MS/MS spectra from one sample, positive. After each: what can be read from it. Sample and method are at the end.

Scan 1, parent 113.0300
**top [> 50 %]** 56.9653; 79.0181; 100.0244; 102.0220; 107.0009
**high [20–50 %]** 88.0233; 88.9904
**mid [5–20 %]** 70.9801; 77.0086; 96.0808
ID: Precursor loses 2 H2O to 77.0086. No confident formula. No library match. Retention time: 0.3 min.

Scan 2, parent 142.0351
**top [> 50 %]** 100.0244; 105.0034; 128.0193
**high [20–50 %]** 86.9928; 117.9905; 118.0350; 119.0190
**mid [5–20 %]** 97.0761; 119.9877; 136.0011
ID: Reads as magnesium adduct ion (MgC4H8NO3+). Estimated probability 0.70. Retention time: 0.3 min.

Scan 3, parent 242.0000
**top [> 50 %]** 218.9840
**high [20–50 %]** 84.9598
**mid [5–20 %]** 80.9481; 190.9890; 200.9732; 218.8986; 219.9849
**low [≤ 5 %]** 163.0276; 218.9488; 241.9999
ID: Reads as inorganic or metal-containing ion. Estimated probability 0.80. Retention time: 0.4 min.

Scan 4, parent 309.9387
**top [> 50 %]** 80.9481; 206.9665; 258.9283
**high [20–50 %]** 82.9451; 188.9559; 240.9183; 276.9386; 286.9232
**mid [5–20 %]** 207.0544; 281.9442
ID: Reads as inorganic or metal-containing ion. Estimated probability 0.80. Retention time: 0.4 min.

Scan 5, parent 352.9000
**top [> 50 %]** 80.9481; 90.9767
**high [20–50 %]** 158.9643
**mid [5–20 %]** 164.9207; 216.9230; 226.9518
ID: Reads as inorganic or metal-containing ion. Estimated probability 0.80. Retention time: 0.3 min.

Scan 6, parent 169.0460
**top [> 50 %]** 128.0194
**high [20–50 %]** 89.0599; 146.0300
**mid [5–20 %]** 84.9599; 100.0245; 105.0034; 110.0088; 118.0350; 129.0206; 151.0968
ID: Reads as magnesium adduct ion (MgC5H9N2O3+). This scan alone may not settle the call. Estimated probability 0.91. Retention time: 0.4 min.

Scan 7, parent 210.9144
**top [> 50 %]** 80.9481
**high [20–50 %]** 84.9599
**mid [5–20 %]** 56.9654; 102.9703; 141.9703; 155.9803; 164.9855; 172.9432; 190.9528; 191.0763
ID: Reads as inorganic or metal-containing ion. Estimated probability 0.80. Retention time: 0.4 min.

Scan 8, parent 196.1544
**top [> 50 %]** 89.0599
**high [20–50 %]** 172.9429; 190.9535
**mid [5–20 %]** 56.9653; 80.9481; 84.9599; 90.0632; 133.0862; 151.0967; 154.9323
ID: [M+NH4]+ of C8H18O4, probably 2-[2-(2-Ethoxyethoxy)ethoxy]ethanol, CCOCCOCCOCCO. Class: Organooxygen compounds. Estimated probability 0.75. Retention time: 0.4 min.
Possible structures for C8H18O4 [M+NH4]+ (probability): 2-[2-(2-Ethoxyethoxy)ethoxy]ethanol, CCOCCOCCOCCO 0.75 | not listed 0.25
Assigned peaks: 89.0599: C4H9O2+ | 133.0862: C6H13O3+ loss of C2H9NO | 151.0967: C6H15O4+ loss of C2H7N

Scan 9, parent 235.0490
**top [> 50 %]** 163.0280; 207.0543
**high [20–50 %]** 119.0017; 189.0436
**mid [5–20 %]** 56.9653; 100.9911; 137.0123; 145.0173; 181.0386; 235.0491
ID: Reads as metal adduct ion. Estimated probability 0.90. Retention time: 0.4 min.

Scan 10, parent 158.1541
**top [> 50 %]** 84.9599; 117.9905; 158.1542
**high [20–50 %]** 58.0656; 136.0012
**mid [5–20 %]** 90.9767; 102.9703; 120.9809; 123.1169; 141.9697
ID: Ion formula probably C9H20NO+. Some main peaks are unassigned, so the spectrum may be mixed. Retention time: 0.3 min.

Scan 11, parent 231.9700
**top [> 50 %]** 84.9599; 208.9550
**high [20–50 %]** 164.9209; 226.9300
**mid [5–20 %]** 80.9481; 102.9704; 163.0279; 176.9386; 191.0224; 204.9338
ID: Reads as inorganic or metal-containing ion. Estimated probability 0.80. Retention time: 0.4 min.

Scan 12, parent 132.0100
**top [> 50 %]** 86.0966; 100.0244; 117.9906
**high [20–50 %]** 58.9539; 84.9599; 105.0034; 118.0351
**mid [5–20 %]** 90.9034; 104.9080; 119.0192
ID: No confident formula. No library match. Retention time: 0.3 min.

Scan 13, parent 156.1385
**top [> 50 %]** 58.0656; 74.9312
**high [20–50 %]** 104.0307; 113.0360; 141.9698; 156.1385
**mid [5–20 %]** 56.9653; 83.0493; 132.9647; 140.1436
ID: Tentatively Triacetonamine, CC1(C)CC(=O)CC(C)(C)N1 (C9H17NO, [M+H]+). Some main peaks are unassigned, so the spectrum may be mixed. Retention time: 0.4 min.

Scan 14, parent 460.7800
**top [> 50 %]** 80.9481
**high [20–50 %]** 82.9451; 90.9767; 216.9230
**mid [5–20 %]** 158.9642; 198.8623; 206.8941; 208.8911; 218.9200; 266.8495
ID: Reads as inorganic or metal-containing ion. Estimated probability 0.80. Retention time: 0.3 min.

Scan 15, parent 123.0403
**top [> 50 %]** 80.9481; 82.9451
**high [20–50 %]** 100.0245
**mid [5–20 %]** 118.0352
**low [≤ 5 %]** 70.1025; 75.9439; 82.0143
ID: Reads as magnesium adduct ion (MgC4H7N2O+). This scan alone may not settle the call. Estimated probability 0.86. Retention time: 0.2 min.

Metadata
Source given for the study: environmental samples
Mass spectrometer: Q Exactive
Preparation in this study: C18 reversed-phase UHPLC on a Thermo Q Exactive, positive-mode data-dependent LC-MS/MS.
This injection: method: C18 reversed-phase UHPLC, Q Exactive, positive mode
Project: EMP 500 Metabolomics
MassIVE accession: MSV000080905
